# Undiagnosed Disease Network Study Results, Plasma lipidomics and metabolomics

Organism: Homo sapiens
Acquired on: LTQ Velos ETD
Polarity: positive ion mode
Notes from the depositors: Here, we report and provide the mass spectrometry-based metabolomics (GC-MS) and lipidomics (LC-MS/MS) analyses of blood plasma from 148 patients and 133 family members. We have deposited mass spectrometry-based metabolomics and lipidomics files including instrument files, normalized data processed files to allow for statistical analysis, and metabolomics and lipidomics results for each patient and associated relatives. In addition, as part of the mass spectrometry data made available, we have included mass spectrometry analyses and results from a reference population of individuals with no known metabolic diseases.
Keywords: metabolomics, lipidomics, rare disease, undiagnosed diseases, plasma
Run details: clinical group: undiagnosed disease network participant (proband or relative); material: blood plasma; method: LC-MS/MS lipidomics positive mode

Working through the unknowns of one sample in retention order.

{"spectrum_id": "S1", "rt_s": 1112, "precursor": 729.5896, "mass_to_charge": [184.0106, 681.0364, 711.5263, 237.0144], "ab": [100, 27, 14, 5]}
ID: Best ion formula, uncertain: C41H82N2O6P+. A better scan would help confirm this.

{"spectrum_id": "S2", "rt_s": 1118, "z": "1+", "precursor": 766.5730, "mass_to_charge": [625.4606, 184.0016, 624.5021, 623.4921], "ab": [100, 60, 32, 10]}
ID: Probably PC 36:3, C44H82NO8P, as [M+H-H2O]+. Estimated probability 0.78.
Annotated peaks: 625.4606 = C36H66O6P+

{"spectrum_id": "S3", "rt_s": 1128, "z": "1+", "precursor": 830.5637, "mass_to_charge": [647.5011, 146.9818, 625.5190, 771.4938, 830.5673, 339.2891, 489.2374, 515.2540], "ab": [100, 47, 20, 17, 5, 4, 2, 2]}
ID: Ion C46H82NNaO8P+, likely [M+Na]+ of C46H82NO8P; structure open. Likely class: Glycerophospholipids. Estimated probability 0.78.
Annotated peaks: 146.9818 = C2H5NaO4P+; 339.2891 = C21H39O3+; 625.5190 = C41H69O4+; 771.4938 = C43H73NaO8P+; 830.5673 = precursor

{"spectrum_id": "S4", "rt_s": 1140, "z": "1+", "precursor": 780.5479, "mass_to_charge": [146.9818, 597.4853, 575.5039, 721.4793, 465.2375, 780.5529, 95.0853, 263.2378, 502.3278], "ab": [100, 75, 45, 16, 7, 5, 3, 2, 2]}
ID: Ion C42H80NNaO8P+, likely [M+Na]+ of C42H80NO8P; structure open. Likely class: Glycerophospholipids. Estimated probability 0.83.
Annotated peaks: 146.9818 = C2H5NaO4P+; 465.2375 = C23H39NaO6P+; 575.5039 = C37H67O4+; 721.4793 = C39H71NaO8P+; 780.5529 = precursor

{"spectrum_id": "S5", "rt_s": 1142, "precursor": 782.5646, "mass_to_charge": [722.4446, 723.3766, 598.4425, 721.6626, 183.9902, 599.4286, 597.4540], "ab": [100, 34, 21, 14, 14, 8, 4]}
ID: Best ion formula, uncertain: C44H81NO8P+. A better scan would help confirm this. Some main peaks are unassigned, so the spectrum may be mixed.

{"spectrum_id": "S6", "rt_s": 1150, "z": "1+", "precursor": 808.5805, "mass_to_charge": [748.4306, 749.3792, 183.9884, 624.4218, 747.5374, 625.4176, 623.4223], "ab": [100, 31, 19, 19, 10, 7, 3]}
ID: Composition C46H83NO8P+; not identified further. A better scan would help confirm this. Some main peaks are unassigned, so the spectrum may be mixed.

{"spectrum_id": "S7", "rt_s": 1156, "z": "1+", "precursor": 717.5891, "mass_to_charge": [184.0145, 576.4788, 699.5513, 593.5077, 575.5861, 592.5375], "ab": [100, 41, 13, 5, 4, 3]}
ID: Best ion formula, uncertain: C40H82N2O6P+.

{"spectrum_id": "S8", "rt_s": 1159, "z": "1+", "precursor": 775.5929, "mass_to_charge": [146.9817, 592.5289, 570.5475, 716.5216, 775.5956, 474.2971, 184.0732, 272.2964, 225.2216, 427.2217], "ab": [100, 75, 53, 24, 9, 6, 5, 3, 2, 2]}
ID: Best ion formula, uncertain: C42H84N2O8P+. Likely class: Glycerophospholipids. A better scan would help confirm this. Estimated probability 0.79.
Annotated peaks: 184.0732 = C5H15NO4P+; 474.2971 = C24H45NO6P+; 592.5289 = C37H70NO4+; 716.5216 = C39H75NO8P+; 775.5956 = precursor

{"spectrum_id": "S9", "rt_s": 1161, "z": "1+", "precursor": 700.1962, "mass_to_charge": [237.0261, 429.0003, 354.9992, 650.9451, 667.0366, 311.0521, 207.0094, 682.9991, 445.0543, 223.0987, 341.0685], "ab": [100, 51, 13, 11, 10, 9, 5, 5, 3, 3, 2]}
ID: Likely siloxane background ion. A better scan would help confirm this. Estimated probability 0.93.

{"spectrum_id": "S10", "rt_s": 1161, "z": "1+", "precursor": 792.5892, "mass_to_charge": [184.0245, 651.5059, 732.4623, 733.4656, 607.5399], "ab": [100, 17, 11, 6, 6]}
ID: Best ion formula, uncertain: C46H83NO7P+. A better scan would help confirm this.

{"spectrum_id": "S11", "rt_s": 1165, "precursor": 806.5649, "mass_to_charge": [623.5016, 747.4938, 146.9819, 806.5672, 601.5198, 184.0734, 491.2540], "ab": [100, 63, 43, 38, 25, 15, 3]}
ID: Probably PC 36:3, C44H82NO8P, as [M+Na]+. Estimated probability 0.84.
Annotated peaks: 146.9819 = C2H5NaO4P+; 601.5198 = C39H69O4+; 747.4938 = C41H73NaO8P+; 806.5672 = precursor

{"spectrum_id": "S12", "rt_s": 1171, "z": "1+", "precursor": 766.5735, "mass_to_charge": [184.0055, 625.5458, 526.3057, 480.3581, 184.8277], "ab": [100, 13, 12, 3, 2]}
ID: Best ion formula, uncertain: C44H81NO7P+.

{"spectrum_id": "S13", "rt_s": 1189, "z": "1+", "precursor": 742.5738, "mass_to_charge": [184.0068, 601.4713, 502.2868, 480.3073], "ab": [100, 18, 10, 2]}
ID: Best ion formula, uncertain: C42H81NO7P+. A better scan would help confirm this. Estimated probability 0.74.

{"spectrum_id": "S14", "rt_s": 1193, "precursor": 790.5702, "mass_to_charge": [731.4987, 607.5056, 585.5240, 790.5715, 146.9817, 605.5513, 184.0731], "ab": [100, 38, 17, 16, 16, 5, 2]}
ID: Ion C44H82NNaO7P+, likely [M+Na]+ of C44H82NO7P; structure open. Likely class: Glycerophospholipids. Estimated probability 0.77.
Annotated peaks: 146.9817 = C2H5NaO4P+; 585.5240 = C39H69O3+; 605.5513 = C39H73O4+; 731.4987 = C41H73NaO7P+; 790.5715 = precursor

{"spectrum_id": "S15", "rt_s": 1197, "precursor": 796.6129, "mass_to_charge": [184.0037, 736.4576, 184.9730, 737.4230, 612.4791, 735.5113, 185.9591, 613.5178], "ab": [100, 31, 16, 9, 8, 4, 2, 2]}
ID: Best ion formula, uncertain: C46H85NO7P+. The selected precursor is its M+2 isotope peak. Estimated probability 0.59.

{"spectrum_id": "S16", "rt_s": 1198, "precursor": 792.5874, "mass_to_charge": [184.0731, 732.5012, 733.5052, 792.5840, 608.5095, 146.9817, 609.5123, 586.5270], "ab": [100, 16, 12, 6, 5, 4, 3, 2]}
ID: A weak lead: PC 38:4, C46H84NO8P, [M+H-H2O]+. A better scan would help confirm this. Estimated probability 0.68.
Annotated peaks: 184.0731 = C5H15NO4P+; 792.5840 = precursor

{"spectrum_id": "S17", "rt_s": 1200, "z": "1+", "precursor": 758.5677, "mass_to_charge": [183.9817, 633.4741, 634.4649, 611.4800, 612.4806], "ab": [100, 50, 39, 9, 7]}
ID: Composition C42H81NO8P+; not identified further. A better scan would help confirm this. Some main peaks are unassigned, so the spectrum may be mixed.

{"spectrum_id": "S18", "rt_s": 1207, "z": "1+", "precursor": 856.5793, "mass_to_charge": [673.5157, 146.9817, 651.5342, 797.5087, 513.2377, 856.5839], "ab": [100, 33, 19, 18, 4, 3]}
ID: A weak lead: PC 40:6, C48H84NO8P, [M+Na]+. Estimated probability 0.61.
Annotated peaks: 146.9817 = C2H5NaO4P+; 797.5087 = C45H75NaO8P+; 856.5839 = precursor

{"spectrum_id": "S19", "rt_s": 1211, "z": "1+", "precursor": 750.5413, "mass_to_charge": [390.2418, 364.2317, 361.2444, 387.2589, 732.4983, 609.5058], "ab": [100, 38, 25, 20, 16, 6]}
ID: Best ion formula, uncertain: C43H77NO7P+. A better scan would help confirm this.
